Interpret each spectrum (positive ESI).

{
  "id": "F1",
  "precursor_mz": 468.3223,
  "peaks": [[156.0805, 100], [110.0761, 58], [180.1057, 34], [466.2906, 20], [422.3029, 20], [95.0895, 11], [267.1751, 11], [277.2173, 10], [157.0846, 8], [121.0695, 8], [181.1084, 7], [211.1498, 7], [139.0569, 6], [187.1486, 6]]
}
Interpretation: Ion formula probably C28H42N3O3+. This scan alone may not settle the call. Elutes at 4.3 min.

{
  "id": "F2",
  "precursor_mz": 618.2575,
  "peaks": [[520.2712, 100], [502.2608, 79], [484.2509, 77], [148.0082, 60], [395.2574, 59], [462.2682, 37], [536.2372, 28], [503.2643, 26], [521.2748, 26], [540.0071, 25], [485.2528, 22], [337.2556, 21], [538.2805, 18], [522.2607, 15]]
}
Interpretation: Ion formula probably C26H46NNaO10PS+. (p = 0.56). Elutes at 4.3 min.
Assigned peaks: 522.2607 C25H42NNaO7P+ loss of CH4O3S
Structure candidates for C26H46NO10PS [M+Na]+, most likely first: CC(CCC(=O)NCCS(=O)(=O)O)C1CCC2C3C(O)CC4CC(OP(=O)(O)O)CCC4(C)C3CC(O)C12C 0.17; none of these 0.83

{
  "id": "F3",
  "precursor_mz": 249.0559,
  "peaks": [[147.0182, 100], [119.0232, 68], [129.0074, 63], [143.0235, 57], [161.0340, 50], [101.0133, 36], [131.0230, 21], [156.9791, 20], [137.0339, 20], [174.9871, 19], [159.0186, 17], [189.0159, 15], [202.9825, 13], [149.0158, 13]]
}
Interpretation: Formula candidates: C8H13N2O5S+ (score 0.13, explains 80%). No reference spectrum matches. Elutes at 0.3 min.

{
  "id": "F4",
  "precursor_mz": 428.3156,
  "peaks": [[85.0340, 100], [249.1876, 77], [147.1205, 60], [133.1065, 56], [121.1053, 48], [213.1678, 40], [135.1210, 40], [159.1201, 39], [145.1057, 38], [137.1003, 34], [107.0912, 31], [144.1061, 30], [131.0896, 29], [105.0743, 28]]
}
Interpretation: Formula: undetermined. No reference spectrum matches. Elutes at 5.2 min.

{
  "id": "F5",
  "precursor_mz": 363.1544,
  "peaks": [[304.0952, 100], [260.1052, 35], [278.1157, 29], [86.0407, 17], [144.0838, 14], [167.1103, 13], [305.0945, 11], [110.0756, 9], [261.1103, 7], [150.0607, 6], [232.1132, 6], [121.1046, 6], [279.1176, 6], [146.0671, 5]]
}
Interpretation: Ion formula probably C16H24N2NaO6+. Another ion of the same compound would help confirm this. (p = 0.80). Elutes at 2.6 min.

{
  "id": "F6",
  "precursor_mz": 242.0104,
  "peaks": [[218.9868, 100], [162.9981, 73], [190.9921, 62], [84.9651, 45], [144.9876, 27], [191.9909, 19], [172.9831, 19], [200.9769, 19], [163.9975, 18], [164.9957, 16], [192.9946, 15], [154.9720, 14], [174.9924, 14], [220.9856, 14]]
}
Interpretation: Reads as inorganic or metal-containing ion. (p = 0.80). Elutes at 0.4 min.

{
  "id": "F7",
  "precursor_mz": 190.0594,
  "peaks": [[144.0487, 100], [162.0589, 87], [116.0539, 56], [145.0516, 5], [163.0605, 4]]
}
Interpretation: Likely aluminium adduct ion: AlC10H11O2+. (p = 0.58). Elutes at 3.7 min.

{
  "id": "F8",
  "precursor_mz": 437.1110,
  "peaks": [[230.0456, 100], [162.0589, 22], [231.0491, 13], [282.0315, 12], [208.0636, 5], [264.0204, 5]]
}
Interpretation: Formula: undetermined. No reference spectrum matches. Elutes at 2.9 min.

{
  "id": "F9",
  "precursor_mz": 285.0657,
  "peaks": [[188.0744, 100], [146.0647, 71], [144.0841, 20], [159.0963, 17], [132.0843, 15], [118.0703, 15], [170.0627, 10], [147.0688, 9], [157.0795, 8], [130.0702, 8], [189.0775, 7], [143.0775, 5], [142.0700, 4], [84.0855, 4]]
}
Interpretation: Ion formula probably C11H14N2O5P+. Much of the strong signal is not assigned to this ion. Elutes at 1.1 min.

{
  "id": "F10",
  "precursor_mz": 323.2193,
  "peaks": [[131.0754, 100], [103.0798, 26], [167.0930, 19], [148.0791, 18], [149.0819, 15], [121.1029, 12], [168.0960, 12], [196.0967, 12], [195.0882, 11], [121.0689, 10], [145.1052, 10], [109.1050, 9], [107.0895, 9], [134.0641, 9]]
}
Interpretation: Formula: undetermined. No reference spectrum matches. Elutes at 4.1 min.

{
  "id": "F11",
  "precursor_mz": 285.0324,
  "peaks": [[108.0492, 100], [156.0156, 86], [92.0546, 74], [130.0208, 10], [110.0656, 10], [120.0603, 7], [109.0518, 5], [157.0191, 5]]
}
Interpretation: Formula candidates: C7H14N2O6PS+ (score 0.13, explains 88%). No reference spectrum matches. Elutes at 3.6 min.

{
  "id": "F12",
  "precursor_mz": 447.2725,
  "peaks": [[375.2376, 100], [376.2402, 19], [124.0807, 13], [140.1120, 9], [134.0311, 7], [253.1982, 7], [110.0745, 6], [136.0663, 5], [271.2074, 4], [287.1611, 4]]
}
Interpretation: Ion formula probably C24H40NaO6+. Another ion of the same compound would help confirm this. Much of the strong signal is not assigned to this ion. Elutes at 4.6 min.

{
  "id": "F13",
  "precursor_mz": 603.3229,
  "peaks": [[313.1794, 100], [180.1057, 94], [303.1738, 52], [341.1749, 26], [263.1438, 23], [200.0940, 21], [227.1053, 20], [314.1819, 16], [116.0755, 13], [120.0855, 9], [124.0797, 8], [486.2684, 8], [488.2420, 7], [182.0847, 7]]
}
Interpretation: Likely formula C34H42N4O6 ([M+H]+, ion C34H43N4O6+). This scan alone may not settle the call. (p = 0.76). Elutes at 4.7 min.
Assigned peaks: 200.0940 C9H14NO4+; 227.1053 C10H15N2O4+; 263.1438 C19H19O+; 486.2684 C31H36NO4+; 488.2420 C30H34NO5+

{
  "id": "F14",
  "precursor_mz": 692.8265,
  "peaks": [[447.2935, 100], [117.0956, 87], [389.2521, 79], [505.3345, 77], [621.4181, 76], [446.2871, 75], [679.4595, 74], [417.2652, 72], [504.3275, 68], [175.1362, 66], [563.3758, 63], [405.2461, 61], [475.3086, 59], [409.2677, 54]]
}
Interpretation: Reads as inorganic or metal-containing ion. This scan alone may not settle the call. (p = 0.72). Elutes at 10.6 min.

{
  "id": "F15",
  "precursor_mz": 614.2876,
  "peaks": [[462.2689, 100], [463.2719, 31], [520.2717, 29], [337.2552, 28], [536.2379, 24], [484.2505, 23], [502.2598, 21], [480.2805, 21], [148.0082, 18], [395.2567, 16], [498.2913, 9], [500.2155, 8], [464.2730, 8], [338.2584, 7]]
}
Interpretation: Ion formula probably C26H49N2O10S2+. The selected precursor is its M+1 isotope peak. (p = 0.50). Elutes at 4.2 min.

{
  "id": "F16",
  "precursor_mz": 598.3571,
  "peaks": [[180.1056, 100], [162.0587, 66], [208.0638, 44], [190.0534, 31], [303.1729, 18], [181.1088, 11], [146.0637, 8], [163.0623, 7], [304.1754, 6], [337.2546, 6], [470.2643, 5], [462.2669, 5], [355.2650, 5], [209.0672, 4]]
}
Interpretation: Formula candidates: C28H57NO8PS+ (score 0.09, explains 93%). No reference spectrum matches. Elutes at 5.7 min.

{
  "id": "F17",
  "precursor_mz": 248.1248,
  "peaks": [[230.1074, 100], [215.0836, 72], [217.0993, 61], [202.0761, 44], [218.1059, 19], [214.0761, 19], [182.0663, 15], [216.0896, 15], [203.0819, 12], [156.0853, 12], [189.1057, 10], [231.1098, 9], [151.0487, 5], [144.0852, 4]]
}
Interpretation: Reads as metal adduct ion. (p = 0.51). Elutes at 2.7 min.

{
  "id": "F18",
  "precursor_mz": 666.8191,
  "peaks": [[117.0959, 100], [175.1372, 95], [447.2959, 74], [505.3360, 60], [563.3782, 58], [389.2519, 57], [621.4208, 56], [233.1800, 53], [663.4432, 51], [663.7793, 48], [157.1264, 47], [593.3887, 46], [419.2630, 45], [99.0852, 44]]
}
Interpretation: Reads as inorganic or metal-containing ion. This scan alone may not settle the call. (p = 0.63). Elutes at 10.0 min.

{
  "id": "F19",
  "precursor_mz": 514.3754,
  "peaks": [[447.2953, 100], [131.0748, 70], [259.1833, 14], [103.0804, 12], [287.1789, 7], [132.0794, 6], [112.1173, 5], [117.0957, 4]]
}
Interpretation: Ion formula probably C28H52NO7+. Elutes at 5.2 min.

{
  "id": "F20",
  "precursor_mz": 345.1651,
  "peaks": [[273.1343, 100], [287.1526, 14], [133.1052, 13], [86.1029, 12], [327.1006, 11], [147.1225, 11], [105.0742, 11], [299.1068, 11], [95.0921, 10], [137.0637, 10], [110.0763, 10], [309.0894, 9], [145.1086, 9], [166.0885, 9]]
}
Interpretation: Formula candidates: C19H25N2O2S+ (score 0.10, explains 58%). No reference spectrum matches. Elutes at 4.0 min.

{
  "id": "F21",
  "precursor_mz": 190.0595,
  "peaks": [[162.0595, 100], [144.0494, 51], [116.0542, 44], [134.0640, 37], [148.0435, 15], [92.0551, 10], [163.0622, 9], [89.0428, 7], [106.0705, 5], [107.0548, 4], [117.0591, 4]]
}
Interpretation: Likely aluminium adduct ion: AlC10H11O2+. (p = 0.58). Elutes at 2.8 min.

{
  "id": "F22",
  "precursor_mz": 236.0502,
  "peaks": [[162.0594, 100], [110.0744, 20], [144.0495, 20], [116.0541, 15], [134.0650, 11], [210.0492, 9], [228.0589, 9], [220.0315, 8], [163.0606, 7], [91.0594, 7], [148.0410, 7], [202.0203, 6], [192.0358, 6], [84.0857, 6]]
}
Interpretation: Formula candidates: C8H15NO3PS+ (score 0.08, explains 65%). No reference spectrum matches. Elutes at 2.9 min.

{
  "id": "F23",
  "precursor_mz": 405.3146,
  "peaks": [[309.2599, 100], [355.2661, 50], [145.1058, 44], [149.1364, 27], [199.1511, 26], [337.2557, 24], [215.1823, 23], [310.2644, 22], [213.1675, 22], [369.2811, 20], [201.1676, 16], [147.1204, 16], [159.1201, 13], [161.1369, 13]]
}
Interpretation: Ion formula probably C27H42NaO+. Another ion of the same compound would help confirm this. Much of the strong signal is not assigned to this ion. Elutes at 6.8 min.

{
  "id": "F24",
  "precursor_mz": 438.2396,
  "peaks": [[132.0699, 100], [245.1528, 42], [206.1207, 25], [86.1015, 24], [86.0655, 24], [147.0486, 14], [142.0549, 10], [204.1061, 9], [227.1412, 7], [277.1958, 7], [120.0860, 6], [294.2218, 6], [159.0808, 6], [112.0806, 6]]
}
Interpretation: Likely Dicoumaroyl Spermidine, O=C(C=Cc1ccc(O)cc1)NCCCCNCCCNC(=O)C=Cc1ccc(O)cc1 (C25H31N3O4, [M+H]+). This scan alone may not settle the call. (p = 0.70). Elutes at 3.6 min.
Assigned peaks: 159.0808 C11H11O+; 206.1207 C12H16NO2+ from *CCCNC(=O)C=Cc1ccc(O)cc1; 227.1412 C11H19N2O3+; 277.1958 C21H25+
Structure candidates for C25H31N3O4 [M+H]+, most likely first: Dicoumaroyl Spermidine, O=C(C=Cc1ccc(O)cc1)NCCCCNCCCNC(=O)C=Cc1ccc(O)cc1 0.70; O=C1CC(c2ccc(O)cc2)NCCCN(C(=O)C=Cc2ccc(O)cc2)CCCCN1 0.05; none of these 0.25

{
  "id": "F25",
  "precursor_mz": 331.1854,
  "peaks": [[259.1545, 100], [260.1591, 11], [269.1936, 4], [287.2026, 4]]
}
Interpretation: Formula candidates: C19H27N2OS+ (score 0.27, explains 67%). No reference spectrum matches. Elutes at 3.8 min.

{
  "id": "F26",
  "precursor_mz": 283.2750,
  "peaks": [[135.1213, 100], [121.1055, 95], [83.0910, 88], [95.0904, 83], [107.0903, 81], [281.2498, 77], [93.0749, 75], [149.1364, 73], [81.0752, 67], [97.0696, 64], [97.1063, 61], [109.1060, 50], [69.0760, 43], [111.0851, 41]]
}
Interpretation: Ion formula probably C17H35N2O+. The call may need more than this one scan. Much of the strong signal is not assigned to this ion. Elutes at 7.3 min.

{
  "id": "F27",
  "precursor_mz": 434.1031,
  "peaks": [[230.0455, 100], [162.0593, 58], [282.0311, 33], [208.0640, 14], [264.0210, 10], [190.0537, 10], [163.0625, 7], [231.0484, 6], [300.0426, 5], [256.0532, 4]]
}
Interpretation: Formula candidates: C19H20N3O7S+ (score 0.36, explains 100%). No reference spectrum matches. Elutes at 2.9 min.

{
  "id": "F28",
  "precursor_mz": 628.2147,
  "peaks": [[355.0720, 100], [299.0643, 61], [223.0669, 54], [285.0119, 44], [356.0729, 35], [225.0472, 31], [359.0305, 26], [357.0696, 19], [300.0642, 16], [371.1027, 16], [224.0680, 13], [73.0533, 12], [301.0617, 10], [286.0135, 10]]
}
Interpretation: Reads as siloxane background ion. (p = 0.95). Elutes at 9.1 min.

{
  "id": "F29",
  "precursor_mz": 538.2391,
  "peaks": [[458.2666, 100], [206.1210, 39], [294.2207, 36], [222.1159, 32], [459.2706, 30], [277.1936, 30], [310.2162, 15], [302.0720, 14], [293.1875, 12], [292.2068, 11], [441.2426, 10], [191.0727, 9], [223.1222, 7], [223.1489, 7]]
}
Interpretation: Formula candidates: C29H36N3O5S+ (score 0.19, explains 100%). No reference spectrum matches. Elutes at 3.3 min.

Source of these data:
Organism: Mus musculus
Instrument: impact
Treatment: Trypanosoma cruzi infection (CL+Luc)
Extract: 50% methanol
Latitude and longitude as deposited: 32.84 N, 117.26 W
Infection phase: post
Time: day 90 post-infection
Method: LC-MS C18 positive ESI, maXis Impact
Material: feces
Health: Chagas disease (infected)
